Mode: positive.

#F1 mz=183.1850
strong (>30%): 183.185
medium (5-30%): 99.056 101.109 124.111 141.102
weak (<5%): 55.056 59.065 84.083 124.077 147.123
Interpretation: No formula scored well. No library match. Observed at 266 s.

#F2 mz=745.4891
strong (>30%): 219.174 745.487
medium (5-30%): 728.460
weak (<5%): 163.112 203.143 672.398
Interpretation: Tentatively CC(C)(C)c1cc(Cn2c(=O)n(Cc3cc(C(C)(C)C)c(O)c(C(C)(C)C)c3)c(=O)n(Cc3cc(C(C)(C)C)c(O)c(C(C)(C)C)c3)c2=O)ccc1O (C44H61N3O6, [M+NH4]+). Likely class: Benzene and substituted derivatives. Observed at 249 s.
Chance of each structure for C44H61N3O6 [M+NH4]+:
CC(C)(C)c1cc(Cn2c(=O)n(Cc3cc(C(C)(C)C)c(O)c(C(C)(C)C)c3)c(=O)n(Cc3cc(C(C)(C)C)c(O)c(C(C)(C)C)c3)c2=O)ccc1O 0.67
none of these 0.33
Fragment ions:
163.112: C11H15O+
219.174: C15H23O+
745.487: C44H65N4O6+ (precursor)

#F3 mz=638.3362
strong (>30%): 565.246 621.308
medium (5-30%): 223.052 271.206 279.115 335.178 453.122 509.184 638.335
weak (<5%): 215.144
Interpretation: Ion formula probably C33H54NO7P2+. Observed at 285 s.
Chance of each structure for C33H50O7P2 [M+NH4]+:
CC(C)(C)c1ccc(OP2OCC3(CO2)COP(=O)(Oc2ccc(C(C)(C)C)cc2C(C)(C)C)OC3)c(C(C)(C)C)c1 0.39
none of these 0.61
Fragment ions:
223.052: C11H12O3P+
271.206: C19H27O+
279.115: C15H20O3P+
335.178: C19H28O3P+
453.122: C21H27O7P2+ (C12H27N lost)
509.184: C25H35O7P2+ (C8H19N lost)
565.246: C29H43O7P2+ (C4H11N lost)
621.308: C33H51O7P2+ (NH3 lost)
638.335: C33H54NO7P2+ (precursor)

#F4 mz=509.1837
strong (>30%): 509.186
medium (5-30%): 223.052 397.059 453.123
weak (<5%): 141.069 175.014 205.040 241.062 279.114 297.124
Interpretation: Reads as metal adduct ion. Observed at 281 s.

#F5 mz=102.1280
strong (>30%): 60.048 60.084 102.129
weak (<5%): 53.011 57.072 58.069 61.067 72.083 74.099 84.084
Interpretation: Ion formula probably C6H16N+. Observed at 296 s.

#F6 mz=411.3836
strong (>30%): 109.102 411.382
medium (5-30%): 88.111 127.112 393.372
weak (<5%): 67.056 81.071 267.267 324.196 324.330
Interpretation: Ion formula probably C26H51O3+. This scan alone may not settle the call. Observed at 274 s.
Fragment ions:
81.071: C6H9+
109.102: C8H13+
127.112: C8H15O+
267.267: C18H35O+ (C8H16O2 lost)
393.372: C26H49O2+ (H2O lost)
411.382: C26H51O3+ (precursor)

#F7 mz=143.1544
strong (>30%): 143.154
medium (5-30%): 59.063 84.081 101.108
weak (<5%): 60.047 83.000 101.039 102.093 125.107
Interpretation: C8H19N2+; most likely C8H18N2 as [M+H]+. No structure assigned. Likely class: Organonitrogen compounds. Observed at 264 s.
Chance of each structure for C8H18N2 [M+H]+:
N,N'-di(propan-2-yl)ethene-1,2-diamine, CC(C)NC=CNC(C)C 0.06
N,N'-di(propan-2-yl)ethanimidamide, CC(=NC(C)C)NC(C)C 0.06
none of these 0.88
Fragment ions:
84.081: C5H10N+ (C3H9N lost)
101.108: C5H13N2+ (C3H6 lost)
143.154: C8H19N2+ (precursor)

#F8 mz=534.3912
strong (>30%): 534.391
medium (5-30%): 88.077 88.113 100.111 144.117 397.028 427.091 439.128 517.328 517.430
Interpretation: By mass alone: 88.113 C5H14N+. No formula scored well. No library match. Observed at 222 s.

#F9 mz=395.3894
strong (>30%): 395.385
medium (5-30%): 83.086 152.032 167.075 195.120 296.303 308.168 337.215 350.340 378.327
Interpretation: By mass alone: 83.086 C6H11+. No formula scored well. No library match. Observed at 224 s.

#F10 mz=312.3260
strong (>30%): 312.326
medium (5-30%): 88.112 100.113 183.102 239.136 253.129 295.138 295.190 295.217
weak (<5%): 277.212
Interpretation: By mass alone: 100.113 C6H14N+, 88.112 C5H14N+. No formula scored well. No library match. Observed at 265 s.

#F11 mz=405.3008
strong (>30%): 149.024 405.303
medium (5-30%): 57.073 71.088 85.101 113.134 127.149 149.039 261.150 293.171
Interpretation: C25H41O4+; most likely C25H40O4 as [M+H]+. No structure assigned. This scan alone may not settle the call. Observed at 256 s.
Chance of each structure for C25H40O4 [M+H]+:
CC(C)CCCCCCOC(=O)c1ccccc1C(=O)OCCCCCC(C)C 0.05
2-O-(6-methylheptyl) 1-O-nonyl benzene-1,2-dicarboxylate, CCCCCCCCCOC(=O)c1ccccc1C(=O)OCCCCCC(C)C 0.04
1-O-nonyl 2-O-octan-4-yl benzene-1,2-dicarboxylate, CCCCCCCCCOC(=O)c1ccccc1C(=O)OC(CCC)CCCC 0.03
2-O-nonan-2-yl 1-O-octyl benzene-1,2-dicarboxylate, CCCCCCCCOC(=O)c1ccccc1C(=O)OC(C)CCCCCCC 0.03
1-O-decyl 2-O-heptan-3-yl benzene-1,2-dicarboxylate, CCCCCCCCCCOC(=O)c1ccccc1C(=O)OC(CC)CCCC 0.03
none of these 0.82
Fragment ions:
85.101: C6H13+
127.149: C9H19+
149.024: C8H5O3+
261.150: C16H21O3+ (C9H20O lost)
405.303: C25H41O4+ (precursor)

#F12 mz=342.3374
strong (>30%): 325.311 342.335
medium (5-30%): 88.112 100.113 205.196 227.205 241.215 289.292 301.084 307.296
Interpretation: Ion formula probably C21H44NO2+. Observed at 241 s.
Fragment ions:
325.311: C21H41O2+ (NH3 lost)
342.335: C21H44NO2+ (precursor)

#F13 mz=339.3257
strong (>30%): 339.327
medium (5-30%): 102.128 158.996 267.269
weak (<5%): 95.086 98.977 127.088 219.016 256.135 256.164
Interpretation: By mass alone: 127.088 C6H11N2O+, 102.128 C6H16N+, 95.086 C7H11+. No formula scored well. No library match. Observed at 292 s.

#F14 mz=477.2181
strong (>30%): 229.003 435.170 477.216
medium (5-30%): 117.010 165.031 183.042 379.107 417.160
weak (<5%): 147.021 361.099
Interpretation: Ion formula probably C22H39O7P2+. Likely class: Benzene and substituted derivatives. Observed at 233 s.
Fragment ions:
147.021: C5H8O3P+
165.031: C5H10O4P+
229.003: C5H11O6P2+
361.099: C15H23O6P2+ (C7H16O lost)
379.107: C15H25O7P2+ (C7H14 lost)
417.160: C19H31O6P2+ (C3H8O lost)
435.170: C19H33O7P2+ (C3H6 lost)
477.216: C22H39O7P2+ (precursor)

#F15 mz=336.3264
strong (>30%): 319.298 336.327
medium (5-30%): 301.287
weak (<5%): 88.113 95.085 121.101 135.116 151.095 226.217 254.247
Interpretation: Ion formula C22H42NO+; adduct and structure open. This scan alone may not settle the call. Observed at 228 s.

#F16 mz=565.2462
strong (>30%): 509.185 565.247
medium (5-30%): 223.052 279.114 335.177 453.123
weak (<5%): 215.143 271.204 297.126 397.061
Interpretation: Ion formula probably C29H43O7P2+. Observed at 281 s.
Fragment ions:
215.143: C15H19O+
223.052: C11H12O3P+
279.114: C15H20O3P+
335.177: C19H28O3P+
397.061: C17H19O7P2+ (C12H24 lost)
453.123: C21H27O7P2+ (C8H16 lost)
509.185: C25H35O7P2+ (C4H8 lost)
565.247: C29H43O7P2+ (precursor)

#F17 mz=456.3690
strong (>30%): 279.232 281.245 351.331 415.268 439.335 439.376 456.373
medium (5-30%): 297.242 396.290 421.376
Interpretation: No formula scored well. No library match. Observed at 241 s.

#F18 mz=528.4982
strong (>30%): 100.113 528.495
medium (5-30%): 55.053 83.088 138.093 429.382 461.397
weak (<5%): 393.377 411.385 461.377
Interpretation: By mass alone: 100.113 C6H14N+. Tentative formulas, best first: C32H66NO4+ 0.53. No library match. Observed at 275 s.

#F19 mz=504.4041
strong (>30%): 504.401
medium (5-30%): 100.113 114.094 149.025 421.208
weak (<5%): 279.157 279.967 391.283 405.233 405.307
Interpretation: By mass alone: 100.113 C6H14N+. No formula scored well. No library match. Observed at 256 s.

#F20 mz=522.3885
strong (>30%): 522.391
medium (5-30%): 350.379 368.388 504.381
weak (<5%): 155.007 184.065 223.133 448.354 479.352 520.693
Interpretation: Tentatively the lipid LPE O-22:1 (C27H56NO6P, [M+H]+). Observed at 281 s.
Fragment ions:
350.379: C24H48N+ (C3H9O6P lost)
368.388: C24H50NO+ (C3H7O5P lost)
448.354: C24H51NO4P+ (C3H6O2 lost)
504.381: C27H55NO5P+ (H2O lost)
522.391: C27H57NO6P+ (precursor)

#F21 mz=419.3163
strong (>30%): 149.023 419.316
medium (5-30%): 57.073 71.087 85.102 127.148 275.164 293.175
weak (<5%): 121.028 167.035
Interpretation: [M+H]+ of C26H42O4; probably Diisononyl phthalate, CC(C)CCCCCCOC(=O)c1ccccc1C(=O)OCCCCCCC(C)C or a near isomer. Likely class: Benzene and substituted derivatives. Observed at 293 s.
Chance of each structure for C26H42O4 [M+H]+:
Diisononyl phthalate, CC(C)CCCCCCOC(=O)c1ccccc1C(=O)OCCCCCCC(C)C 0.76
Bis(3,5,5-trimethylhexyl) phthalate, CC(CCOC(=O)c1ccccc1C(=O)OCCC(C)CC(C)(C)C)CC(C)(C)C 0.08
none of these 0.16
Fragment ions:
127.148: C9H19+
149.023: C8H5O3+
275.164: C17H23O3+ (C9H20O lost)
293.175: C17H25O4+ (C9H18 lost)
419.316: C26H43O4+ (precursor)

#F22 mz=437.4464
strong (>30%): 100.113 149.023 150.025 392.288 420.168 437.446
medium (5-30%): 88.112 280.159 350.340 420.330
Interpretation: Ion formula probably C28H57N2O+. This scan alone may not settle the call. Observed at 272 s.

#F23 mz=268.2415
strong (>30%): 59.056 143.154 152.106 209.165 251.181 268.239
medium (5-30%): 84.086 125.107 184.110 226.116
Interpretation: No formula scored well. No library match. Observed at 253 s.

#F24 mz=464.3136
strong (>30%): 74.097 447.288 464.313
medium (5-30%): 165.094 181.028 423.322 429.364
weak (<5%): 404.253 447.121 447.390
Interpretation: Mass differences fit NH3 to 447.288. Tentative formulas, best first: C23H47NO6P+ 0.62; C30H42NO3+ 0.20; C25H42N3O5+ 0.17. If C23H47NO6P+: fragments: 447.288 C23H44O6P+, 74.097 C4H12N+. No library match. Observed at 222 s.

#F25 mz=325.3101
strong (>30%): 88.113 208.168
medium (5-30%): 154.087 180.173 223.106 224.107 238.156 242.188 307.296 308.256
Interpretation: Ion formula probably C21H41O2+. This scan alone may not settle the call. Observed at 240 s.

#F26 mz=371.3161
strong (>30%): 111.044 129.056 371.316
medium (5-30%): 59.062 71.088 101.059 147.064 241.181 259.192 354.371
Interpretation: Ion formula C22H43O4+; adduct and structure open. This scan alone may not settle the call. Observed at 251 s.

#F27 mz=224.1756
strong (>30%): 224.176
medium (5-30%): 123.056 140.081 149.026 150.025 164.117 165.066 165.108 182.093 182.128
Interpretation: By mass alone: 123.056 C6H7N2O+. No formula scored well. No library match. Observed at 267 s.

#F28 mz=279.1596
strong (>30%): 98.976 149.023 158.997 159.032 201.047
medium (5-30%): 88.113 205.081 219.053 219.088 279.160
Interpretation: Ion formula probably C16H23O4+. Possibly formed in the source. Some main peaks are unassigned, so the spectrum may be mixed. Observed at 297 s.

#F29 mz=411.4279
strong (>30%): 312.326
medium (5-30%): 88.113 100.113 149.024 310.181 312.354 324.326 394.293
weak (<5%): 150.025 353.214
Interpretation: Ion formula probably C26H55N2O+. This scan alone may not settle the call. Observed at 259 s.
Chance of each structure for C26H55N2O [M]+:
dimethyl-[3-(octadecanoylamino)propyl]-propylazanium, CCCCCCCCCCCCCCCCCC(=O)NCCC[N+](C)(C)CCC 0.06
diethyl-methyl-[3-(octadecanoylamino)propyl]azanium, CCCCCCCCCCCCCCCCCC(=O)NCCC[N+](C)(CC)CC 0.05
none of these 0.89
Fragment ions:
88.113: C5H14N+
312.326: C20H42NO+ (C6H13N lost)
324.326: C21H42NO+ (C5H13N lost)

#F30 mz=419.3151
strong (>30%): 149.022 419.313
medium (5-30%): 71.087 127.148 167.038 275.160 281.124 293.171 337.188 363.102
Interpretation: Ion formula C26H43O4+; adduct and structure open. Observed at 271 s.

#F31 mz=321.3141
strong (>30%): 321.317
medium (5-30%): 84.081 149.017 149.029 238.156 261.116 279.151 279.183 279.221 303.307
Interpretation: By mass alone: 84.081 C5H10N+. Often a marker: 84.081 (lysine or pipecolate immonium); isomers are possible. No formula scored well. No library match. Observed at 268 s.

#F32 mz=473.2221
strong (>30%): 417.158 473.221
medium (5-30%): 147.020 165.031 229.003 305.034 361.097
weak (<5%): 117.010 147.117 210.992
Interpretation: Tentative formulas, best first: C23H39O6P2+ 0.21. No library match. Observed at 272 s.

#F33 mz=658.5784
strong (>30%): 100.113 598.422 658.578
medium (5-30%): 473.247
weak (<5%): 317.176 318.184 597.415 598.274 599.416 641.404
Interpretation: Ion formula probably C42H76NO4+. This scan alone may not settle the call. Observed at 242 s.

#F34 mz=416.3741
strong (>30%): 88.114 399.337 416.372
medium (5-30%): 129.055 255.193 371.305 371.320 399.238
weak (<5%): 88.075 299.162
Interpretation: Ion formula probably C24H50NO4+. This scan alone may not settle the call. Observed at 251 s.

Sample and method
Source: Homo sapiens
Clinical group: healthy control
Method: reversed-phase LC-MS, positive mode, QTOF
Treatment: peak exercise
Material: plasma
Data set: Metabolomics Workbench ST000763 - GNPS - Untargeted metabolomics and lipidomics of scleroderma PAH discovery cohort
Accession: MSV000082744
